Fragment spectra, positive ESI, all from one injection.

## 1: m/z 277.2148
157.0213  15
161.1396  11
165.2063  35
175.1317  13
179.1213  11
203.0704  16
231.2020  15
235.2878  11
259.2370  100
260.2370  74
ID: Composition C18H29O2+; not identified further. This scan alone may not settle the call. Much of the strong signal is not assigned to this ion. Observed at 4.8 min.

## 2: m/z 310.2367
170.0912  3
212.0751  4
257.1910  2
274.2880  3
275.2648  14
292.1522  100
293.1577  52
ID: Composition C18H32NO3+; not identified further. This scan alone may not settle the call. Much of the strong signal is not assigned to this ion. Observed at 4.9 min.

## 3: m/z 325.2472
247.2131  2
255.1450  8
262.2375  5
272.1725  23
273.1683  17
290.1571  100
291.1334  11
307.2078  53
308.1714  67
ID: Ion formula probably C18H33N2O3+. This ion alone may not settle the call. Much of the strong signal is not assigned to this ion. Observed at 5.0 min.

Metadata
Organism or sample type: Mus musculus
Instrument: LTQ Orbitrap Velos
Strain: C57BL/6J
Treatment: West Nile virus E218A mutant
Method: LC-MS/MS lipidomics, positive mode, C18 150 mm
Time: 6 days
Material: brain cortex
Extract: MPLEx chloroform/methanol, lipid phase
Data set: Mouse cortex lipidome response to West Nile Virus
Tags: omics, lipidomics, WNV
